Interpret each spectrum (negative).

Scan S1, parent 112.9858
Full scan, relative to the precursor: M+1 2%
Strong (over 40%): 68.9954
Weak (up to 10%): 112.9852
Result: Likely Trifluoroacetic acid, O=C(O)C(F)(F)F (C2HF3O2, [M-H]-). Likely class: Carboxylic acids and derivatives. This scan alone may not settle the call. (p = 0.77). Retention 471 s. Collision energy 35.
Annotated peaks: 68.9954: CF3- (CO2 lost) | 112.9852: C2F3O2- (precursor)
Possible structures for C2HF3O2 [M-H]- (probability): Trifluoroacetic acid, O=C(O)C(F)(F)F (0.77) | none of these (0.23)

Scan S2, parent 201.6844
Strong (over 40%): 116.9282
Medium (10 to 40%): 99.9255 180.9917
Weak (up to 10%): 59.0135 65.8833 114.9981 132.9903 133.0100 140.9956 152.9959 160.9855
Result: Likely inorganic or metal-containing ion. (p = 0.80) The spectrum may be mixed. Retention 467 s. Collision energy 35.

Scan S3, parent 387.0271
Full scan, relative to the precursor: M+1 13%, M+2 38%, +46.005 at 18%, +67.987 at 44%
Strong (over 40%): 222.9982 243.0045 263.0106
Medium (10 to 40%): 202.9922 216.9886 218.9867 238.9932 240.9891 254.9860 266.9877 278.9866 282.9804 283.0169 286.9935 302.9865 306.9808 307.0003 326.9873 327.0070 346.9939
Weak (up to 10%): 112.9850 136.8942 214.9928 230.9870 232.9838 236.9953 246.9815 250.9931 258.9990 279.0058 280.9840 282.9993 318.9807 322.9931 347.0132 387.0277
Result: Candidate ion formulas, none certain: C15H10F3N2O5S- (score 0.22, explains 90%). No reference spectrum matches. Retention 467 s. Collision energy 35.

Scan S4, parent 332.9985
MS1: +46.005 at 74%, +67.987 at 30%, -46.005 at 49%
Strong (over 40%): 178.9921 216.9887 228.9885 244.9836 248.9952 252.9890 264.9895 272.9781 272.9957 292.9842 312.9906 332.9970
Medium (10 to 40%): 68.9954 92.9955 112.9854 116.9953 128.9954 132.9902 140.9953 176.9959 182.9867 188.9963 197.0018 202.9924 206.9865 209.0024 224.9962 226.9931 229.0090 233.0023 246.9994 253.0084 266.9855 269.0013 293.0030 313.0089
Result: Neutral losses: HF to 312.9906. Formula: undetermined. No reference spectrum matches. Retention 469 s. Collision energy 35.

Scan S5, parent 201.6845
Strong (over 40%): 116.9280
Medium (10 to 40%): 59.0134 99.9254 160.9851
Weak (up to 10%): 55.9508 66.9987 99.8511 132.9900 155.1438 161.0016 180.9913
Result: Likely inorganic or metal-containing ion. (p = 0.80) The spectrum may be mixed. Retention 474 s. Collision energy 35.

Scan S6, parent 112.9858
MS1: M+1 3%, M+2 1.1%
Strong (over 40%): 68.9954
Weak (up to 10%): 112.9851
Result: Likely Trifluoroacetic acid, O=C(O)C(F)(F)F (C2HF3O2, [M-H]-). This scan alone may not settle the call. (p = 0.77). Retention 466 s. Collision energy 35.
Annotated peaks: 68.9954: CF3- (CO2 lost) | 112.9851: C2F3O2- (precursor)
Possible structures for C2HF3O2 [M-H]- (probability): Trifluoroacetic acid, O=C(O)C(F)(F)F (0.77) | none of these (0.23)

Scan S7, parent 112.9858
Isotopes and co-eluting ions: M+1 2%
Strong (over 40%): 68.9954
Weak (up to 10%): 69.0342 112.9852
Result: Tentatively Trifluoroacetic acid, O=C(O)C(F)(F)F (C2HF3O2, [M-H]-). This scan alone may not settle the call. (p = 0.55). Retention 463 s. Collision energy 35.
Annotated peaks: 68.9954: CF3- (CO2 lost) | 112.9852: C2F3O2- (precursor)
Possible structures for C2HF3O2 [M-H]- (probability): Trifluoroacetic acid, O=C(O)C(F)(F)F (0.55) | 2,2-difluoro-2-hydroxyacetyl fluoride, O=C(F)C(O)(F)F (0.07) | 3,3,4-trifluorodioxetane, FC1OOC1(F)F (0.03) | none of these (0.35)

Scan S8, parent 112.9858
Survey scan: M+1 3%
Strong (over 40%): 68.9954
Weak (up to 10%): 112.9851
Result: Likely Trifluoroacetic acid, O=C(O)C(F)(F)F (C2HF3O2, [M-H]-). This scan alone may not settle the call. (p = 0.77). Retention 468 s. Collision energy 35.
Annotated peaks: 68.9954: CF3- (CO2 lost) | 112.9851: C2F3O2- (precursor)
Possible structures for C2HF3O2 [M-H]- (probability): Trifluoroacetic acid, O=C(O)C(F)(F)F (0.77) | none of these (0.23)

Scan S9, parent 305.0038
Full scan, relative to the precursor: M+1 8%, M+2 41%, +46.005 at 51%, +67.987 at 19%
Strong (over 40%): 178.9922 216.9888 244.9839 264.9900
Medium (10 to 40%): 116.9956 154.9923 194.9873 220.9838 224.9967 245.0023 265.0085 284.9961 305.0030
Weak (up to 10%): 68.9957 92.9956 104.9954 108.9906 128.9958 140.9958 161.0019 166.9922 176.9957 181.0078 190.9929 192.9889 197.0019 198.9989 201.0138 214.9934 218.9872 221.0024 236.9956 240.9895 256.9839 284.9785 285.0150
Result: Likely metal adduct ion. (p = 0.66). Retention 462 s. Collision energy 35.

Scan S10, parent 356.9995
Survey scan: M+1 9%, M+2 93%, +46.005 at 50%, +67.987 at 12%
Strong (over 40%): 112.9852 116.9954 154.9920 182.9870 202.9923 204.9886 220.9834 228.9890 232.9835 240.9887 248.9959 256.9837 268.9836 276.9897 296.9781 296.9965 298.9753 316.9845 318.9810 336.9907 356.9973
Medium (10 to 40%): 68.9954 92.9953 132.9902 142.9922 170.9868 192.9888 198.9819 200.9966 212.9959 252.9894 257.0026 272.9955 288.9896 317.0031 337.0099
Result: Neutral losses: HF to 336.9907, C2H4O2 to 296.9781. Formula: undetermined. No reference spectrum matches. Retention 462 s. Collision energy 35.

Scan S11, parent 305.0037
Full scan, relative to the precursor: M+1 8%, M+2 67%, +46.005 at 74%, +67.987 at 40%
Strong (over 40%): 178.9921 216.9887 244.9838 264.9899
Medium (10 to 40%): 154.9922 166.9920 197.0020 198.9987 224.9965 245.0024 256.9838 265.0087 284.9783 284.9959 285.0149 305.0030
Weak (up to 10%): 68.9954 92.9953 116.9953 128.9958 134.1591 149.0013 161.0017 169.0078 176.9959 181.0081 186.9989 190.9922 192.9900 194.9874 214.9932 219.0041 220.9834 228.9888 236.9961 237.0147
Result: Likely metal adduct ion. (p = 0.66). Retention 472 s. Collision energy 35.

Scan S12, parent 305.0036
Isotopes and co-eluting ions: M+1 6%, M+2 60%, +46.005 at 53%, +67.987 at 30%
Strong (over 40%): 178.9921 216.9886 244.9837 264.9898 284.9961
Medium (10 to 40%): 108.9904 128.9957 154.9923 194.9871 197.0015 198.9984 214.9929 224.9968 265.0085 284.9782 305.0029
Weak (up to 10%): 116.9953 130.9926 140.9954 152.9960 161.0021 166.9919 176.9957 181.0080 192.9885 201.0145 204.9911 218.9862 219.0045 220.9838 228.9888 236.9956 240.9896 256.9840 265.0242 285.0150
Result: Likely metal adduct ion. (p = 0.66). Retention 469 s. Collision energy 35.

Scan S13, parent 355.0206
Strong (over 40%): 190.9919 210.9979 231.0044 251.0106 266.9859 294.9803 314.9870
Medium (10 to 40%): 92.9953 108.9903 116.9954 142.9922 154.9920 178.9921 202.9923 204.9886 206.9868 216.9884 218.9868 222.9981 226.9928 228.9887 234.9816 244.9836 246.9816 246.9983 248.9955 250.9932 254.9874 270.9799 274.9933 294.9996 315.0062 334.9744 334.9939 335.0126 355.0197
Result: Likely metal adduct ion. (p = 0.55) The spectrum may be mixed. Retention 466 s. Collision energy 35.

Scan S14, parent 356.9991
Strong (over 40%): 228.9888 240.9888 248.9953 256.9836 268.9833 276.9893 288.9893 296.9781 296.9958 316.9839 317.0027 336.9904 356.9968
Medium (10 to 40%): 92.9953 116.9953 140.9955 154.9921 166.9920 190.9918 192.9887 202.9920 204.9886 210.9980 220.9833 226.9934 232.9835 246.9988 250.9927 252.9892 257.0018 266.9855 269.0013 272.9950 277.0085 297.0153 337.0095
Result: Neutral losses: HF to 336.9904. Formula: undetermined. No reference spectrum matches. The spectrum may be mixed. Retention 474 s. Collision energy 35.

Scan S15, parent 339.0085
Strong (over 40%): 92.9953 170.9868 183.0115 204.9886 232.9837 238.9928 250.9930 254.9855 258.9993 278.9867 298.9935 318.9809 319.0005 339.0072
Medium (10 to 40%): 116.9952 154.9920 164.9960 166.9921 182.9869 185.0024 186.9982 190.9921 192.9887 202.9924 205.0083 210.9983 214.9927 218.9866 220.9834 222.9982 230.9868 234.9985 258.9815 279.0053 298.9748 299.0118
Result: Neutral losses: HF to 319.0005, C2H4O2 to 278.9867. Formula: undetermined. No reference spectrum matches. The spectrum may be mixed. Retention 462 s. Collision energy 35.

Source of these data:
Source: Homo sapiens
Acquired on: Thermo Orbitrap Fusion Lumos Tribrid
Method: reversed-phase negative mode
Material: pre-infusion CD19 CAR-T cells
Clinical group: leukemia
Run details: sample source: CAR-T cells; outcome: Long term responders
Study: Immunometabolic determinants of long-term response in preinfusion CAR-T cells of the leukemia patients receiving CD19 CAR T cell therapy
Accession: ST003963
